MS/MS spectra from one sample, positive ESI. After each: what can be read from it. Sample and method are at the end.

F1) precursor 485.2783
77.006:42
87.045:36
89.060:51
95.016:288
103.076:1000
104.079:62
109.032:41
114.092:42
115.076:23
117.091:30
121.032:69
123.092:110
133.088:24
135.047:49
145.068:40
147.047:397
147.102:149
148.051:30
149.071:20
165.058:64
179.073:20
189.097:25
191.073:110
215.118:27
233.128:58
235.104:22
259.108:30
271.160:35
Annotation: Small ions: 123.092 C7H11N2+, 103.076 C5H11O2+, 89.060 C4H9O2+. RT 2.9 min.

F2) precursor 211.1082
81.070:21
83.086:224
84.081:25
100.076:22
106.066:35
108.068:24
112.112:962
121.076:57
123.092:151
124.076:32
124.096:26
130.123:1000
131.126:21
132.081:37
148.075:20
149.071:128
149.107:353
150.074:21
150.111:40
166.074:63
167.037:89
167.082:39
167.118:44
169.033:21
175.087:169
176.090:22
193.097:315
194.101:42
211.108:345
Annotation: Losses from the precursor: H2O to 193.097, 2 H2O to 175.087. C10H15N2O3+; most likely C10H14N2O3 as [M+H]+. No structure assigned. (p = 0.97). RT 2.9 min.

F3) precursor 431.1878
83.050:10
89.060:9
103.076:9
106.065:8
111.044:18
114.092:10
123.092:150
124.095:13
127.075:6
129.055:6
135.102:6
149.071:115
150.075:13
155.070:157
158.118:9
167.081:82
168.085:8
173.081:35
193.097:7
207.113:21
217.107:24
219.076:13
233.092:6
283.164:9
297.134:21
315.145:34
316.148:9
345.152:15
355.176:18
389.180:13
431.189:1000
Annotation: Small ions: 123.092 C7H11N2+, 111.044 C6H7O2+, 103.076 C5H11O2+, 89.060 C4H9O2+, 83.050 C5H7O+. RT 3.0 min.

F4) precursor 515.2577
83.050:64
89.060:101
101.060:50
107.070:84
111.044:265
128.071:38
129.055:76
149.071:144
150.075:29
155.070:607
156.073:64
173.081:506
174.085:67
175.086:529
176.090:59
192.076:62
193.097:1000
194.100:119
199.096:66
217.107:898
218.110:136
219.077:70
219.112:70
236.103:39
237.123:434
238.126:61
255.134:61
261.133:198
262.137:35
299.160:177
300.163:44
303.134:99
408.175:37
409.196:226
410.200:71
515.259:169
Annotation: Small ions: 107.070 C4H11O3+, 101.060 C5H9O2+, 89.060 C4H9O2+, 83.050 C5H7O+. Candidate ion formulas, none certain: C28H39N2O5S+ (95% of fragment height). RT 3.1 min.

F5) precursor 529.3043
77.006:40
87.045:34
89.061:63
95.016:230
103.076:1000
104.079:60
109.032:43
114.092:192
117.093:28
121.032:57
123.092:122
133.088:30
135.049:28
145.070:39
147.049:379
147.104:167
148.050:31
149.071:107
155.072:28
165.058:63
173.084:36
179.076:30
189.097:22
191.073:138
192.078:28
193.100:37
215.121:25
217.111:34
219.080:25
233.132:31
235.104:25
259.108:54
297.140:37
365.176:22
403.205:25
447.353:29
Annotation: Small ions: 123.092 C7H11N2+, 103.076 C5H11O2+. RT 3.0 min.

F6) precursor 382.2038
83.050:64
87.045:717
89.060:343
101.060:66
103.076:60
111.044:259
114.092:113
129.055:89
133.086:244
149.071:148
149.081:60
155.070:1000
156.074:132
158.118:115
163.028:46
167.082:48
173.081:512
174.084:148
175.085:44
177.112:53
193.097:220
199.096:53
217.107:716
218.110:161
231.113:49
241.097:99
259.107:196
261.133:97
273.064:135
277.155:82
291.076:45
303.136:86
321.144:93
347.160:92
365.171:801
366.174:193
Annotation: Small ions: 111.044 C6H7O2+, 101.060 C5H9O2+, 89.060 C4H9O2+, 87.045 C4H7O2+, 83.050 C5H7O+. RT 3.1 min.

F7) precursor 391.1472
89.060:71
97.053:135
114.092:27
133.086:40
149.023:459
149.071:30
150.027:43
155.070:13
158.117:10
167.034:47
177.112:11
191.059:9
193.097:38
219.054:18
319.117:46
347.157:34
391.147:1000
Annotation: Small ions: 114.092 C6H12NO+, 89.060 C4H9O2+. RT 3.1 min.

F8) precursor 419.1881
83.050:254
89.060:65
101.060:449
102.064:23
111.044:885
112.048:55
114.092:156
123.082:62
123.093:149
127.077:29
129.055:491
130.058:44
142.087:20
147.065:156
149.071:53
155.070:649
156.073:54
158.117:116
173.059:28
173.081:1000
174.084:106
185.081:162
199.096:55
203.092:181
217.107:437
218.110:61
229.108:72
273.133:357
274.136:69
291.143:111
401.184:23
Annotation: C19H31O10+; most likely C19H30O10 as [M+H]+. No structure assigned. (p = 0.77). RT 3.0 min.

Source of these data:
Species: Homo sapiens
MS platform: Q Exactive
Study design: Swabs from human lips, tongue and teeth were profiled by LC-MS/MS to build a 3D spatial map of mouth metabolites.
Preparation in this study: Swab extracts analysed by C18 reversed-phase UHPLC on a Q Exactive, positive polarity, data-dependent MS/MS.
Material: mouth swab
Method: C18 RP-UHPLC, Q Exactive, positive mode
Project: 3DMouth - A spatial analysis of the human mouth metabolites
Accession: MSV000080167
